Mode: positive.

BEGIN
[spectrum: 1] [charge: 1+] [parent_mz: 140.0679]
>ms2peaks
55.934 Th, 7
96.078 Th, 100 <C4H11NNa+ loss of CO2>
98.985 Th, 44
108.080 Th, 19
111.067 Th, 32
END
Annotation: C5H11NNaO2+; most likely C5H11NO2 as [M+Na]+. No structure assigned. Retention 309 s.
Chance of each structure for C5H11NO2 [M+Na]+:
- VALINE, CC(C)C(N)C(=O)O: 0.22
- not listed: 0.78

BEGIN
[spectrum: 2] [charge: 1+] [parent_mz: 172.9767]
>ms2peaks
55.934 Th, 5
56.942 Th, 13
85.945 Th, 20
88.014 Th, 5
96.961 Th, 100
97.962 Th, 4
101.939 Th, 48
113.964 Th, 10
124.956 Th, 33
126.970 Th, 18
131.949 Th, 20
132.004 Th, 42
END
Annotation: Reads as inorganic or metal-containing ion. Retention 310 s.

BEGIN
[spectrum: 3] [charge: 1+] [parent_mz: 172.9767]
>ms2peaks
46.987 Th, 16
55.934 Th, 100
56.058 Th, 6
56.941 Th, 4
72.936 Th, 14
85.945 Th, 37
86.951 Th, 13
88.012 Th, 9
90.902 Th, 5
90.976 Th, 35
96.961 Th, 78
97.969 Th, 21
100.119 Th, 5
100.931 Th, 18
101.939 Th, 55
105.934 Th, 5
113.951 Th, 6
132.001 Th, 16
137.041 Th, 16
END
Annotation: Reads as inorganic or metal-containing ion. Retention 310 s.

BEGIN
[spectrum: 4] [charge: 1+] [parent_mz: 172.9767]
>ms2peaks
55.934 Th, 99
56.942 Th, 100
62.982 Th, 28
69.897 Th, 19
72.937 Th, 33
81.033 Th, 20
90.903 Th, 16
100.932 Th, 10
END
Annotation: Reads as inorganic or metal-containing ion. Retention 310 s.

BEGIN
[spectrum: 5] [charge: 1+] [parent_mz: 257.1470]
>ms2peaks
52.999 Th, 53 <CH2NaO+>
96.078 Th, 100 <C4H11NNa+>
96.098 Th, 15
142.099 Th, 6
213.106 Th, 33
END
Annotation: Tentative composition C10H22N2NaO4+. Retention 310 s.

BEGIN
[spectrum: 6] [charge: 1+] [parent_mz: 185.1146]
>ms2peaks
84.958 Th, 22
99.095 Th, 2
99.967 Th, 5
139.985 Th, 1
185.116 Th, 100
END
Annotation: Reads as inorganic or metal-containing ion. A better scan would help confirm this. Retention 311 s.

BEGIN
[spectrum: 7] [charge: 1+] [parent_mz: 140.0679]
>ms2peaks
74.096 Th, 12
96.078 Th, 60 <C4H11NNa+ loss of CO2>
140.068 Th, 100 <C5H11NNaO2+ precursor>
END
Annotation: C5H11NNaO2+; most likely C5H11NO2 as [M+Na]+. No structure assigned. Retention 311 s.

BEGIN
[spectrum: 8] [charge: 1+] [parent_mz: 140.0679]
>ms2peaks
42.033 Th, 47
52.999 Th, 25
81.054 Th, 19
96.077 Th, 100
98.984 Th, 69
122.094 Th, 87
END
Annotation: The ion is C5H11NNaO2+. A better scan would help confirm this. Retention 311 s.

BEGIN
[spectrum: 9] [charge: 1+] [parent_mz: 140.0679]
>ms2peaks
42.034 Th, 100 <C2H4N+ loss of C3H7NaO2>
42.065 Th, 7
53.039 Th, 81 <C4H5+ loss of CH6NNaO2>
55.054 Th, 55 <C4H7+ loss of CH4NNaO2>
79.054 Th, 65
END
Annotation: Tentative composition C5H11NNaO2+. A better scan would help confirm this. Retention 311 s.

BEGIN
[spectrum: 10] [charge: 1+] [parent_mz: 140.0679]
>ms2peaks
96.078 Th, 45 <C4H11NNa+ loss of CO2>
97.101 Th, 9
107.085 Th, 12
140.068 Th, 100 <C5H11NNaO2+ precursor>
END
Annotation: Tentative composition C5H11NNaO2+. Retention 312 s.

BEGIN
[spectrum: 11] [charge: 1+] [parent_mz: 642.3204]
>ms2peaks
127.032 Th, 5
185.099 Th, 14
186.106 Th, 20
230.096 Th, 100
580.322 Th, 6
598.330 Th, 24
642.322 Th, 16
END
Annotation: Neutral losses: CO2 to 598.330. Ranked ion formulas (unconfirmed): C34H48N3O7S+ (91% of fragment height). Retention 314 s.

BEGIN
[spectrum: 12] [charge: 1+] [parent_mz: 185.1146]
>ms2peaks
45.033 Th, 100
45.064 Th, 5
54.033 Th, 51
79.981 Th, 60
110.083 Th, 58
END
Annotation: The ion is C8H18NaO3+. This ion alone may not settle the call. Some main peaks are unassigned, so the spectrum may be mixed. Retention 316 s.

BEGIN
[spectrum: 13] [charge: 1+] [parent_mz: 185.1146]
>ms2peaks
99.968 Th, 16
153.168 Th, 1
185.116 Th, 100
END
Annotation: Reads as inorganic or metal-containing ion. A better scan would help confirm this. Retention 317 s.

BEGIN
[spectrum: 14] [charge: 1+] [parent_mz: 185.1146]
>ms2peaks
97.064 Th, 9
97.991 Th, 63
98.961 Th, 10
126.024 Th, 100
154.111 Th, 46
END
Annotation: Reads as inorganic or metal-containing ion. A better scan would help confirm this. Retention 317 s.

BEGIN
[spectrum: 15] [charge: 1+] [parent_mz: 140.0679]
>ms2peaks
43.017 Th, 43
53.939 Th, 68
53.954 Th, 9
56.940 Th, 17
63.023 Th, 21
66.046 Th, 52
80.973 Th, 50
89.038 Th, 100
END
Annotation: Tentative composition C5H11NNaO2+. A better scan would help confirm this. Some main peaks are unassigned, so the spectrum may be mixed. Retention 317 s.

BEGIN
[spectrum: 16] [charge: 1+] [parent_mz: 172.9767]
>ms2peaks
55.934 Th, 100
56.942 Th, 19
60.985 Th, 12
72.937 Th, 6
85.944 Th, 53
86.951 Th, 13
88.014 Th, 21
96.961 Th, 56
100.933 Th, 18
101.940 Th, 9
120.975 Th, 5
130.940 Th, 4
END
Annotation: Reads as inorganic or metal-containing ion. Retention 318 s.

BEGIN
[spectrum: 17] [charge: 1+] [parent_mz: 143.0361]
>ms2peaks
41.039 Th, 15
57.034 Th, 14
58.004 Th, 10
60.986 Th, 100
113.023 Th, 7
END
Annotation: Fragments with one fitting formula: 41.039 C3H5+. Retention 318 s.

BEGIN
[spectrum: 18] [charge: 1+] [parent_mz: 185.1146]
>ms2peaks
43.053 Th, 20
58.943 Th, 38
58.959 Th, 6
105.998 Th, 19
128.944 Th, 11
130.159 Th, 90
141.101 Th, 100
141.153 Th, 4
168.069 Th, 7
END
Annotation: The ion is C8H18NaO3+. This ion alone may not settle the call. Some main peaks are unassigned, so the spectrum may be mixed. Retention 319 s.

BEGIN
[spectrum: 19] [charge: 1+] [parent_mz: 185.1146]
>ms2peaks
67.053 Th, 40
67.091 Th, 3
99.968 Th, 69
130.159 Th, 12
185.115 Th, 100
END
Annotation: Reads as inorganic or metal-containing ion. A better scan would help confirm this. Retention 320 s.

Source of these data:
Sample origin: Aspergillus section Flavi
Instrument: Agilent Quadrupole Time-of-Flight LC/MS
Run details: time: 7 days; extract: isopropanol:ethyl acetate (1:3) with 1% formic acid; medium: Czapek yeast agar (CYA); material: agar culture plugs
Project: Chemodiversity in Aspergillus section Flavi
